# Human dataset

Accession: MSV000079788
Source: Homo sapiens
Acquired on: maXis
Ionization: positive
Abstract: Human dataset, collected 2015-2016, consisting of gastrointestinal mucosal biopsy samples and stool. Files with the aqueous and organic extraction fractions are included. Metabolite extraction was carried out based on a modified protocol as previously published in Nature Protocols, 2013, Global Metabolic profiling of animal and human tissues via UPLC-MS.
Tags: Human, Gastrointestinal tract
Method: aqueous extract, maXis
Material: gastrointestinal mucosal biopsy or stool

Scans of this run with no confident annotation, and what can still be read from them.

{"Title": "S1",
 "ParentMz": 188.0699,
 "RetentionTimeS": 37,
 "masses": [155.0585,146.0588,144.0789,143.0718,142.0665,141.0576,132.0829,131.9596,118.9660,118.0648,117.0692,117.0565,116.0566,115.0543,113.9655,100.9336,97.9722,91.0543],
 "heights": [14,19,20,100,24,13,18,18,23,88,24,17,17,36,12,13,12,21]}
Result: The ion is C11H10NO2+.

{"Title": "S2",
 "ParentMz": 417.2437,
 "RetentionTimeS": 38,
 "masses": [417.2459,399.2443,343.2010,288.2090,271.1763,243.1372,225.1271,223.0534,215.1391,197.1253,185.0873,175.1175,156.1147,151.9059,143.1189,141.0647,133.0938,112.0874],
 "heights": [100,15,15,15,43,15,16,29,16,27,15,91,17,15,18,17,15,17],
 "ann": ["precursor","","","","C12H23N4O3+","","","","C10H19N2O3+","C5H17N4O4+","","C6H15N4O2+","","","","C6H9N2O2+","","C5H10N3+"]}
Result: C17H33N6O6+; most likely C17H32N6O6 as [M+H]+. No structure assigned. This scan alone may not settle the call.

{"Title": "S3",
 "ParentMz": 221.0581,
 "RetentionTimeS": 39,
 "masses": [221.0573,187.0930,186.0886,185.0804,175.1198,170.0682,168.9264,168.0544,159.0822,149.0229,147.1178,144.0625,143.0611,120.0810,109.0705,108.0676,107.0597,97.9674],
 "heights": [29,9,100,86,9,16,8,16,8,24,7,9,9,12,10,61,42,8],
 "ann": ["precursor","","","C10H9N4+ (HCl lost)","","","","","","","","","C9H7N2+ (CH3ClN2 lost)","","","","C6H7N2+",""]}
Result: C10H10ClN4+; most likely C10H9ClN4 as [M+H]+. No structure assigned. This scan alone may not settle the call.

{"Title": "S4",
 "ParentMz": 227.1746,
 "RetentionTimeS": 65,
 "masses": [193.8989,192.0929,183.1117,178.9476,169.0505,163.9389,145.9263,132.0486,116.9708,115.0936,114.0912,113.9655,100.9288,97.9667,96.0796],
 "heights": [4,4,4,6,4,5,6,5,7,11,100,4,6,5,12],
 "ann": ["","","C9H15N2O2+ (C3H8 lost)","","","","","","","","C6H12NO+","","","","C6H10N+"]}
Result: Tentative composition C12H23N2O2+.

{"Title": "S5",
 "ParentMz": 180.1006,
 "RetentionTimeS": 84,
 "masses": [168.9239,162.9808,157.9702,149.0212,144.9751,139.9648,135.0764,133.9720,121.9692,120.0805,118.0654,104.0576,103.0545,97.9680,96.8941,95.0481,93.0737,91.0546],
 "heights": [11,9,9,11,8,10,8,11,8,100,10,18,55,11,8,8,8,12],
 "ann": ["","","","","","","","","","","C8H8N+ (C2H6O2 lost)","","C8H7+ (C2H7NO2 lost)","","","C6H7O+ (C4H7NO lost)","","C7H7+ (C3H7NO2 lost)"]}
Result: C10H14NO2+; most likely C10H13NO2 as [M+H]+. No structure assigned.

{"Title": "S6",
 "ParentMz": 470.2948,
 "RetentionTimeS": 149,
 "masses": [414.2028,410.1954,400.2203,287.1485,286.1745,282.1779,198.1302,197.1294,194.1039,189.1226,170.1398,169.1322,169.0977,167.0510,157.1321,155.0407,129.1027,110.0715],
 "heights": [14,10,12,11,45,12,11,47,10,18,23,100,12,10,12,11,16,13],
 "ann": ["","","C17H30N5O6+ (C5H10 lost)","C14H23O6+","C13H24N3O4+","","","C10H17N2O2+","C8H12N5O+","C8H17N2O3+","C7H16N5+","C9H17N2O+","C8H13N2O2+","","C8H17N2O+","","","C5H8N3+"]}
Result: Tentative composition C22H40N5O6+.

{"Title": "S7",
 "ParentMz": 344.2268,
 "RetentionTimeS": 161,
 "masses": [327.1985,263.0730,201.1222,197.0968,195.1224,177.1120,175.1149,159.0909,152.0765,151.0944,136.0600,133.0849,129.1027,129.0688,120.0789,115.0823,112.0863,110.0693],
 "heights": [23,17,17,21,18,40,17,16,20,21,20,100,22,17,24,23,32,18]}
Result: The ion is C14H34NO8+. This scan alone may not settle the call.

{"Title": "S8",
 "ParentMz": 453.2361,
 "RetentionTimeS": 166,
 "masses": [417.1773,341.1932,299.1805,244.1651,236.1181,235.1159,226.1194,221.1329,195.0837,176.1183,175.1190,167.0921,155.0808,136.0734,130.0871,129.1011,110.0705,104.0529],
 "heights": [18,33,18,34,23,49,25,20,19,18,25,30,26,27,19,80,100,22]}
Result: Low-mass fragments fit 130.0871 C6H12NO2+.

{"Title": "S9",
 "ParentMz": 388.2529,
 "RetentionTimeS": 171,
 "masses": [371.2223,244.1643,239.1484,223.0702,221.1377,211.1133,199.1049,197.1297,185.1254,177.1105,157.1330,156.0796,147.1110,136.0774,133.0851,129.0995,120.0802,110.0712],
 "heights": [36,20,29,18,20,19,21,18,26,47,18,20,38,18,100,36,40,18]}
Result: Tentative composition C16H38NO9+. This scan alone may not settle the call.

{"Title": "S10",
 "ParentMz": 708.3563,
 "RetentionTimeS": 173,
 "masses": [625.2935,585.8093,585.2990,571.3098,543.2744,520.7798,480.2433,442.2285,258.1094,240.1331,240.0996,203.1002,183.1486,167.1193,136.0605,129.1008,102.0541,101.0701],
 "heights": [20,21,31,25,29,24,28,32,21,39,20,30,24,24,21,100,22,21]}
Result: Low-mass fragments fit 102.0541 C4H8NO2+, 101.0701 C4H9N2O+.

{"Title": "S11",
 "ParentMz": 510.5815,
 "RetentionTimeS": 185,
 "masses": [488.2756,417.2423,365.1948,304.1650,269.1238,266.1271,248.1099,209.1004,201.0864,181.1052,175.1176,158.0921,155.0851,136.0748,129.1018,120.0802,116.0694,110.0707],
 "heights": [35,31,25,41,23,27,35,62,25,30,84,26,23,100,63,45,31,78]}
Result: Low-mass fragments fit 155.0851 C12H11+, 116.0694 C5H10NO2+.

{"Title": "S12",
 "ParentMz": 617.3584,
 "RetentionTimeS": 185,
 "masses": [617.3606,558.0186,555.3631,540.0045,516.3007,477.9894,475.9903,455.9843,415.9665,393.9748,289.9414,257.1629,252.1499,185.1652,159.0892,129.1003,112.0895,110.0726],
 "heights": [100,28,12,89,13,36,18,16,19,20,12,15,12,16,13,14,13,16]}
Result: Tentative composition C26H49N8O9+. This scan alone may not settle the call.

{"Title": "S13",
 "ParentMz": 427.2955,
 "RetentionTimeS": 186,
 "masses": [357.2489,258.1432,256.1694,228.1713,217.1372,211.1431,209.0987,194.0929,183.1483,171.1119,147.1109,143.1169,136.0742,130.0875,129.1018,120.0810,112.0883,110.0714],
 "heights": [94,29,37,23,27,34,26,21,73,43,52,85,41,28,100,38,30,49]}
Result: No confident match or formula.

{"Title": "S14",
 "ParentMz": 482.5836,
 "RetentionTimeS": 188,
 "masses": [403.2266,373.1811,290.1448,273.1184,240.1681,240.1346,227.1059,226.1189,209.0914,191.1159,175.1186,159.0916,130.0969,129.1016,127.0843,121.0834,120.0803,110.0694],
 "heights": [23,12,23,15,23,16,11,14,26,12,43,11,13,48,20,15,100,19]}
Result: No confident match or formula.

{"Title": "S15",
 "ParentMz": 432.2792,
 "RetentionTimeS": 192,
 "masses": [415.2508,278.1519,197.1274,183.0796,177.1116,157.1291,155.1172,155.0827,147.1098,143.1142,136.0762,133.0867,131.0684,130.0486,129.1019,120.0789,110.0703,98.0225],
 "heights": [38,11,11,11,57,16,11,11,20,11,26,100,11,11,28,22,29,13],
 "ann": ["C18H39O10+ (NH3 lost)","","","C13H11O+","C8H17O4+","","","","","","C8H10NO+","C6H13O3+","","C5H8NO3+","","","","C4H4NO2+"]}
Result: The ion is C18H42NO10+. This scan alone may not settle the call.

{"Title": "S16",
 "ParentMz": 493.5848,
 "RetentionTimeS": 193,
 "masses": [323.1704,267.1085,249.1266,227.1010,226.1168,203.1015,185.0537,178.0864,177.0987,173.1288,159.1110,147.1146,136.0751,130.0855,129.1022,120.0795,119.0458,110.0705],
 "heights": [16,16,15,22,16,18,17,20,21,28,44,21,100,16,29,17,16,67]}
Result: No confident match or formula.

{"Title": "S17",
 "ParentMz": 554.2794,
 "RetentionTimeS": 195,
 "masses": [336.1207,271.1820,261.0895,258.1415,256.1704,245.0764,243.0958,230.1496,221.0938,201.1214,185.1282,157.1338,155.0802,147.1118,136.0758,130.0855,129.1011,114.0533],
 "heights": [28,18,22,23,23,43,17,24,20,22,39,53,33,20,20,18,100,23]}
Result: Low-mass fragments fit 157.1338 C8H17N2O+, 147.1118 C6H15N2O2+.

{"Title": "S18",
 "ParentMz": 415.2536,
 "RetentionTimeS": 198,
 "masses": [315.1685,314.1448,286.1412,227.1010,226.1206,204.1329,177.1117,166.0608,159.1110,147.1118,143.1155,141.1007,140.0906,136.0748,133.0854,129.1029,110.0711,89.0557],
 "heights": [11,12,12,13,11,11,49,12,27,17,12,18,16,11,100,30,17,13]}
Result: Low-mass fragments fit 147.1118 C6H15N2O2+.

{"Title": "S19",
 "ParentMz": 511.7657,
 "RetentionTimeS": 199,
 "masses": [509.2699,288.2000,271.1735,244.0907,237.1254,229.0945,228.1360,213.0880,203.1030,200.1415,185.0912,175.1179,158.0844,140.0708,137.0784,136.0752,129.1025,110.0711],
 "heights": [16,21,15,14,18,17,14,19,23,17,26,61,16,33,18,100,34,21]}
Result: Not annotated.

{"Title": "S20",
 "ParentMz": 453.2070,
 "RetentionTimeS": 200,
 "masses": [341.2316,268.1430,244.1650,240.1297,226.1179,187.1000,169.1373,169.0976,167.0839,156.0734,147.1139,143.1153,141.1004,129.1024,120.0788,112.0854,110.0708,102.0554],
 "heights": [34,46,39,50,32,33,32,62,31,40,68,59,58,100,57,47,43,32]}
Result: Low-mass fragments fit 102.0554 C4H8NO2+.

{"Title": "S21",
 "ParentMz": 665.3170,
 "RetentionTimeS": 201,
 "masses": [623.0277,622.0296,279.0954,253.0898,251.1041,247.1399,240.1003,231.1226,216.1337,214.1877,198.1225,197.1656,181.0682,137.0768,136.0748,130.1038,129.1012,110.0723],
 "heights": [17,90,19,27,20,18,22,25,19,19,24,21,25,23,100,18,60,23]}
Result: Unknown.

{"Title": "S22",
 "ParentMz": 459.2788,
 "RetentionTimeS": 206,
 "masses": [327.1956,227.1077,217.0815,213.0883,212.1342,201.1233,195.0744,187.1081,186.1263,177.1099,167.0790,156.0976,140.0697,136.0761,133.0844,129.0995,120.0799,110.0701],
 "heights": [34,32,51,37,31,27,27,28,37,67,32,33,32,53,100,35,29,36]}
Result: Low-mass fragments fit 136.0761 C8H10NO+. Commonly read as 136.0761 (tyrosine immonium), though other structures fit.

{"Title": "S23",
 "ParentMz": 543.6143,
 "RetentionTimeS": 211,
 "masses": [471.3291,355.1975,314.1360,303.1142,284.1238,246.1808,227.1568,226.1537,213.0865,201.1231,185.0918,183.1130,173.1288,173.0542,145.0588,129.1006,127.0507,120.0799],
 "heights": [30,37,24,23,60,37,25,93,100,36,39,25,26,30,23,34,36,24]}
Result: Low-mass fragments fit 173.0542 C6H9N2O4+.

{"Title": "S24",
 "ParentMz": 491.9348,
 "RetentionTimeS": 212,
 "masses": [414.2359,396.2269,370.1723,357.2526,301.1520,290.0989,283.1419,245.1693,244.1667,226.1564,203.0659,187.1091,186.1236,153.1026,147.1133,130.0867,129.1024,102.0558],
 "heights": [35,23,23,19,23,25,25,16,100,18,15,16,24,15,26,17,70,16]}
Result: Low-mass fragments fit 153.1026 C8H13N2O+, 130.0867 C6H12NO2+, 102.0558 C4H8NO2+.

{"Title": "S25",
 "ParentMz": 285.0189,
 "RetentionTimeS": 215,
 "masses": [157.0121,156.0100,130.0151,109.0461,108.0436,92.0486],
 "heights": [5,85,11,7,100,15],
 "ann": ["","C6H6NO2S+ from *S(=O)(=O)c1ccc(N)cc1","C4H5ClN3+ from *Nc1ccc(Cl)nn1","","C6H6NO+","C6H6N+ from *c1ccc(N)cc1"]}
Result: [M+H]+ of C10H9ClN4O2S, probably Sulfachloropyridazine, Nc1ccc(S(=O)(=O)Nc2ccc(Cl)nn2)cc1.
Chance of each structure for C10H9ClN4O2S [M+H]+: Sulfachloropyridazine, Nc1ccc(S(=O)(=O)Nc2ccc(Cl)nn2)cc1: 0.78 | Sulfaclozine, Nc1ccc(S(=O)(=O)Nc2cncc(Cl)n2)cc1: 0.04 | other: 0.18
